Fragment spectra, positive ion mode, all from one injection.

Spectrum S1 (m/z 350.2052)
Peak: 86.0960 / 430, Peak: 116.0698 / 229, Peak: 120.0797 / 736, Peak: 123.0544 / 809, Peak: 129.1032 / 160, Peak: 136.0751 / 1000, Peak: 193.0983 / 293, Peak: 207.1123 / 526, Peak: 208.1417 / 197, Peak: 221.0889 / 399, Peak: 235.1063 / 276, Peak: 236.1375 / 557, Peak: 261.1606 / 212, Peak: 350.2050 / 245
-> Ion C16H29N3NaO4+, likely [M+Na]+ of C16H29N3O4; structure open. Another ion of the same compound would help confirm this. Observed at 146 s.
Peak formulas, by exact mass: 350.2050 precursor | 261.1606 C15H21N2O2+ loss of CH8NNaO2 | 221.0889 C9H14N2NaO3+ loss of C7H15NO | 208.1417 C9H19N3NaO+ loss of C7H10O3 | 136.0751 C8H10NO+ | 123.0544 C6H7N2O+ | 120.0797 C8H10N+ | 116.0698 C5H10NO2+ | 86.0960 C5H12N+

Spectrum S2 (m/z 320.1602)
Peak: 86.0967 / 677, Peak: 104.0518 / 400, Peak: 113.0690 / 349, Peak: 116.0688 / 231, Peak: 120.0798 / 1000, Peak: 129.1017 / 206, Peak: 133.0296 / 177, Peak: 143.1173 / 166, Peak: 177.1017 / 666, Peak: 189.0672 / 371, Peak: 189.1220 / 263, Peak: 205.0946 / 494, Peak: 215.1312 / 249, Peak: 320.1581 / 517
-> Ion C16H22N3O4+, likely [M+H]+ of C16H21N3O4; structure open. This scan alone may not settle the call. Observed at 146 s.
Chance of each structure for C16H21N3O4 [M+H]+: Gly-Phe-Pro, NCC(=O)NC(Cc1ccccc1)C(=O)N1CCCC1C(=O)O, p=8% | Gly-Pro-Phe, NCC(=O)N1CCCC1C(=O)NC(Cc1ccccc1)C(=O)O, p=8% | none of these, p=84%
Peak formulas, by exact mass: 320.1581 precursor | 189.1220 C8H17N2O3+ loss of C8H5NO | 177.1017 C10H13N2O+ loss of C6H9NO3 | 143.1173 C7H15N2O+ loss of C9H7NO3 | 129.1017 C6H13N2O+ loss of C10H9NO3 | 120.0798 C8H10N+ | 86.0967 C5H12N+

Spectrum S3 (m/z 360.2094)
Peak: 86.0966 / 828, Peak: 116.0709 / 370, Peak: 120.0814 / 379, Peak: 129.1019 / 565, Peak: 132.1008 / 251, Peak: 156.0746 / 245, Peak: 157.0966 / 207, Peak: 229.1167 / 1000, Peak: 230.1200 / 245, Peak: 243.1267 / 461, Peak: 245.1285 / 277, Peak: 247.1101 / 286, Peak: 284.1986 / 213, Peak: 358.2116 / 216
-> Ion C16H30N3O6+, likely [M+H]+ of C16H29N3O6; structure open. This scan alone may not settle the call. Observed at 147 s.
Peak formulas, by exact mass: 245.1285 C14H17N2O2+ loss of C2H13NO4 | 229.1167 C10H17N2O4+ loss of C6H13NO2 | 157.0966 C7H13N2O2+ | 132.1008 C6H14NO2+ | 129.1019 C6H13N2O+ | 120.0814 C8H10N+ | 116.0709 C5H10NO2+ | 86.0966 C5H12N+

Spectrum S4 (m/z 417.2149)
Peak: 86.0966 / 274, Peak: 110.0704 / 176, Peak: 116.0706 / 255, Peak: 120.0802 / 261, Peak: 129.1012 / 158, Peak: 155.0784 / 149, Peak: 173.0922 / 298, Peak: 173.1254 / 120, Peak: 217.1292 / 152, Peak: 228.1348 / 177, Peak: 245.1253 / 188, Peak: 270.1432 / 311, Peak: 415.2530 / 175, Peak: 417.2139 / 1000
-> Tentatively NC(Cc1ccccc1)C(=O)N1CCCC1C(=O)NCC(=O)N1CCCC1C(=O)O or a related isomer (C21H28N4O5, [M+H]+). Observed at 147 s.
Chance of each structure for C21H28N4O5 [M+H]+: NC(Cc1ccccc1)C(=O)N1CCCC1C(=O)NCC(=O)N1CCCC1C(=O)O, p=69% | none of these, p=31%
Peak formulas, by exact mass: 417.2139 precursor | 270.1432 C12H20N3O4+ loss of C9H9NO | 217.1292 C8H17N4O3+ | 173.0922 C7H13N2O3+ | 129.1012 C6H13N2O+ | 120.0802 C8H10N+ | 116.0706 C5H10NO2+ | 110.0704 C5H8N3+ | 86.0966 C5H12N+

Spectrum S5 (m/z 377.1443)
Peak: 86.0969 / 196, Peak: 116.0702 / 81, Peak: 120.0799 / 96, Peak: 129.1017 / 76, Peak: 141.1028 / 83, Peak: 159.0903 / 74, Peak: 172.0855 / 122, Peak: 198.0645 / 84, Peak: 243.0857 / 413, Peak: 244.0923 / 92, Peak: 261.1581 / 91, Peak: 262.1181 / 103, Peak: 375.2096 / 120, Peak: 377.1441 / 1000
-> [M+H]+ of C17H20N4O6; best candidate, uncertain: Riboflavin, Cc1cc2nc3c(=O)[nH]c(=O)nc-3n(CC(O)C(O)C(O)CO)c2cc1C. Class: Pteridines and derivatives. Observed at 148 s.
Chance of each structure for C17H20N4O6 [M+H]+: Riboflavin, Cc1cc2nc3c(=O)[nH]c(=O)nc-3n(CC(O)C(O)C(O)CO)c2cc1C, p=61% | Cc1ccc2c(nc3c(=O)[nH]c(=O)nc-3n2CC(O)C(O)C(O)CO)c1C, p=12% | Cc1ccc2nc3c(=O)[nH]c(=O)nc-3n(CC(O)C(O)C(O)CO)c2c1C, p=4% | none of these, p=23%
Peak formulas, by exact mass: 377.1441 precursor | 262.1181 C13H16N3O3+ loss of C4H5NO3 | 261.1581 C15H21N2O2+ loss of C2N2O4 | 244.0923 C9H14N3O5+ loss of C8H7NO | 198.0645 C11H8N3O+ loss of C6H13NO5 | 172.0855 C10H10N3+ | 159.0903 C10H11N2+ | 141.1028 C7H13N2O+ | 129.1017 C6H13N2O+ | 120.0799 C8H10N+ | 116.0702 C5H10NO2+ | 86.0969 C5H12N+

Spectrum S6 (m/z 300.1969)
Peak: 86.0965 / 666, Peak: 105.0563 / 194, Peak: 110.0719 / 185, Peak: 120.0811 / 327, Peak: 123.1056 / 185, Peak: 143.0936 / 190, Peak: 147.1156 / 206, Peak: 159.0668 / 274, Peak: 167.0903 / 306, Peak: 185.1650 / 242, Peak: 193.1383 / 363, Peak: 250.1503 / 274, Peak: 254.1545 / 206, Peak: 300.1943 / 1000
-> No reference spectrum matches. No formula scored well. Precursor loses C2H6O to 254.1545. Small ions: 120.0811 C8H10N+, 86.0965 C5H12N+. Possible markers: 120.0811 (phenylalanine immonium), 86.0965 (leucine or isoleucine immonium). Observed at 148 s.

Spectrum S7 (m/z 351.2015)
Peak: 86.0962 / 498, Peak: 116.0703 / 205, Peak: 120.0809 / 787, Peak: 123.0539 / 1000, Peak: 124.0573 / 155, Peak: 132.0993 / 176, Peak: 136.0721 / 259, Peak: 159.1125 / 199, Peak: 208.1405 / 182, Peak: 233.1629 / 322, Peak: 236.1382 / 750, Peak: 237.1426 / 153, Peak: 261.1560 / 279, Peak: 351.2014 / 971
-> Ion C17H27N4O4+, likely [M+H]+ of C17H26N4O4; structure open. Class: Carboxylic acids and derivatives. This scan alone may not settle the call. Observed at 149 s.
Peak formulas, by exact mass: 351.2014 precursor | 261.1560 C10H21N4O4+ loss of C7H6 | 236.1382 C12H18N3O2+ loss of C5H9NO2 | 233.1629 C14H21N2O+ loss of C3H6N2O3 | 159.1125 C7H15N2O2+ loss of C10H12N2O2 | 136.0721 C3H10N3O3+ | 123.0539 C6H7N2O+ | 120.0809 C8H10N+ | 116.0703 C5H10NO2+ | 86.0962 C5H12N+

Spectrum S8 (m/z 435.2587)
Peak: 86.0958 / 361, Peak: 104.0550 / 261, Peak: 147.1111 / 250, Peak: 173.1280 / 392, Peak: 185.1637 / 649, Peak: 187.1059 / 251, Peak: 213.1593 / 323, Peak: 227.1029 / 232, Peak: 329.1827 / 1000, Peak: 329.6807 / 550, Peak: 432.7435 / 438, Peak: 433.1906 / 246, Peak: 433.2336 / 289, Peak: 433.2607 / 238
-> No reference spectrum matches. No formula scored well. Small ions: 147.1111 C6H15N2O2+, 86.0958 C5H12N+. Possible markers: 86.0958 (leucine or isoleucine immonium). Observed at 149 s.

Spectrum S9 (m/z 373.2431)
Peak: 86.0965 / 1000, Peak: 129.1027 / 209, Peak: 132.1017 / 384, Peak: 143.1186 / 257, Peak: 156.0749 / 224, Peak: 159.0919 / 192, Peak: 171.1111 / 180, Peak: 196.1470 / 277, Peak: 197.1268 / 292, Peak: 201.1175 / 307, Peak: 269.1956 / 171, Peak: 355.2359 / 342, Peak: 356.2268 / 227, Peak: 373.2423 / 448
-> Best ion formula, uncertain: C17H33N4O5+. This scan alone may not settle the call. Observed at 149 s.
Chance of each structure for C17H32N4O5 [M+H]+: Leu-Gln-Leu, CC(C)CC(N)C(=O)NC(CCC(N)=O)C(=O)NC(CC(C)C)C(=O)O, p=4% | Gln-Ile-Ile, CCC(C)C(NC(=O)C(NC(=O)C(N)CCC(N)=O)C(C)CC)C(=O)O, p=3% | Gln-Ile-Leu, CCC(C)C(NC(=O)C(N)CCC(N)=O)C(=O)NC(CC(C)C)C(=O)O, p=3% | none of these, p=90%
Peak formulas, by exact mass: 373.2423 precursor | 269.1956 C13H25N4O2+ loss of C4H8O3 | 197.1268 C10H17N2O2+ loss of C7H16N2O3 | 171.1111 C8H15N2O2+ | 159.0919 C10H11N2+ | 156.0749 C6H10N3O2+ | 143.1186 C7H15N2O+ | 132.1017 C6H14NO2+ | 129.1027 C6H13N2O+ | 86.0965 C5H12N+

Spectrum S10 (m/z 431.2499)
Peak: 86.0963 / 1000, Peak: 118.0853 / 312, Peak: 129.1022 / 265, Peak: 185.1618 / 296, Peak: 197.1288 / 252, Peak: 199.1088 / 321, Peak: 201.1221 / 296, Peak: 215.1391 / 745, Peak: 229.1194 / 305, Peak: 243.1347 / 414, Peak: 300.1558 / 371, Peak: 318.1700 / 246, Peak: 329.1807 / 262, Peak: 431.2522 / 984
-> Ion C19H35N4O7+, likely [M+H]+ of C19H34N4O7; structure open. This scan alone may not settle the call. Observed at 150 s.
Peak formulas, by exact mass: 431.2522 precursor | 329.1807 C14H25N4O5+ loss of C5H10O2 | 318.1700 C18H24NO4+ loss of CH11N3O3 | 243.1347 C11H19N2O4+ loss of C8H16N2O3 | 215.1391 C10H19N2O3+ | 201.1221 C9H17N2O3+ | 197.1288 C10H17N2O2+ | 129.1022 C6H13N2O+ | 118.0853 C5H12NO2+ | 86.0963 C5H12N+

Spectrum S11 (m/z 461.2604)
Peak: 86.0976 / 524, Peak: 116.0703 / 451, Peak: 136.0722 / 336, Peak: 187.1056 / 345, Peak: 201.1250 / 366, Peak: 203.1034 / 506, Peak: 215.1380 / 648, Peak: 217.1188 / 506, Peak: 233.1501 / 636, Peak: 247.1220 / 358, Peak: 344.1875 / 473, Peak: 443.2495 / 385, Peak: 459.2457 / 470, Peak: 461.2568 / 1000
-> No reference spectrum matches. No formula scored well. Precursor loses H2O to 443.2495. Small ions: 116.0703 C5H10NO2+. Observed at 150 s.

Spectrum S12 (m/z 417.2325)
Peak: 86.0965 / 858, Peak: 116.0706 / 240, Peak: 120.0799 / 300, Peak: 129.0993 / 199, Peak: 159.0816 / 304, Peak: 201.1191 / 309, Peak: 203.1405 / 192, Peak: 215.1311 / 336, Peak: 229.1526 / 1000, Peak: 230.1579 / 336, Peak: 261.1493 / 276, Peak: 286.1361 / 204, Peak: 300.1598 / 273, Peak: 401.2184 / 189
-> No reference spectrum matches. No formula scored well. Small ions: 116.0706 C5H10NO2+, 86.0965 C5H12N+. Possible markers: 86.0965 (leucine or isoleucine immonium). Observed at 150 s.

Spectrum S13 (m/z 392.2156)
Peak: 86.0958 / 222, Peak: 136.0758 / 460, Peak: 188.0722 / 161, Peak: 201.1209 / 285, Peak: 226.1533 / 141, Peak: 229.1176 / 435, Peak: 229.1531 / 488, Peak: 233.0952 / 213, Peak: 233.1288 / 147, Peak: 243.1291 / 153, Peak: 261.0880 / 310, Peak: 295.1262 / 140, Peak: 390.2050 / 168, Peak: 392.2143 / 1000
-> Ion C20H30N3O5+, likely [M+H]+ of C20H29N3O5; structure open. This scan alone may not settle the call. Observed at 152 s.
Chance of each structure for C20H29N3O5 [M+H]+: Tyr-Pro-Ile, CCC(C)C(NC(=O)C1CCCN1C(=O)C(N)Cc1ccc(O)cc1)C(=O)O, p=17% | Tyr-Pro-Leu, CC(C)CC(NC(=O)C1CCCN1C(=O)C(N)Cc1ccc(O)cc1)C(=O)O, p=5% | Leu-Tyr-Pro, CC(C)CC(N)C(=O)NC(Cc1ccc(O)cc1)C(=O)N1CCCC1C(=O)O, p=4% | Tyr-Leu-Pro, CC(C)CC(NC(=O)C(N)Cc1ccc(O)cc1)C(=O)N1CCCC1C(=O)O, p=3% | Ile-Tyr-Pro, CCC(C)C(N)C(=O)NC(Cc1ccc(O)cc1)C(=O)N1CCCC1C(=O)O, p=3% | none of these, p=68%
Peak formulas, by exact mass: 392.2143 precursor | 295.1262 C14H19N2O5+ loss of C6H11N | 261.0880 C13H13N2O4+ loss of C7H17NO | 233.1288 C13H17N2O2+ loss of C7H13NO3 | 233.0952 C17H13O+ loss of C3H17N3O4 | 229.1531 C11H21N2O3+ loss of C9H9NO2 | 229.1176 C10H17N2O4+ loss of C10H13NO | 226.1533 C11H20N3O2+ loss of C9H10O3 | 136.0758 C8H10NO+ | 86.0958 C5H12N+

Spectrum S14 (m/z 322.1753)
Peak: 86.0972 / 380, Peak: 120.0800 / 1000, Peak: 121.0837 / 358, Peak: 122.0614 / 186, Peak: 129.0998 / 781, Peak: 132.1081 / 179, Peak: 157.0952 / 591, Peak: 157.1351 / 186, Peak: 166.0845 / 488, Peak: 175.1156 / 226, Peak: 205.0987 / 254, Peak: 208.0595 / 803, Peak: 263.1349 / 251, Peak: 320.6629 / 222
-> Ion C16H24N3O4+, likely [M+H]+ of C16H23N3O4; structure open. Observed at 152 s.

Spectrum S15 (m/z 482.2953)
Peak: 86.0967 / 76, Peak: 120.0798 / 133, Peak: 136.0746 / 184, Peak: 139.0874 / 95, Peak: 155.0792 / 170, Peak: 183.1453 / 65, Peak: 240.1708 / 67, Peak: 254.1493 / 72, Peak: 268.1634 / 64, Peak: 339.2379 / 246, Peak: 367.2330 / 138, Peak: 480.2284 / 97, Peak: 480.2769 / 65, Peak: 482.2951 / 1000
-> Ion C23H40N5O6+, likely [M+H]+ of C23H39N5O6; structure open. Class: Polypeptides. This scan alone may not settle the call. Observed at 152 s.
Peak formulas, by exact mass: 482.2951 precursor | 367.2330 C18H31N4O4+ loss of C5H9NO2 | 339.2379 C17H31N4O3+ loss of C6H9NO3 | 268.1634 C13H22N3O3+ | 254.1493 C12H20N3O3+ | 240.1708 C12H22N3O2+ | 136.0746 C8H10NO+ | 120.0798 C8H10N+ | 86.0967 C5H12N+

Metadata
Organism: Mus musculus
Acquired on: maXis
Run details: time: 6 months; strain: C57Bl/6; antibiotics: none; method: reverse phase C18, ESI positive, maXis Impact HD; treatment: high-fat diet; health: obese only; extract: ethanol-water (9:1); genotype: wild type; material: feces
Dataset: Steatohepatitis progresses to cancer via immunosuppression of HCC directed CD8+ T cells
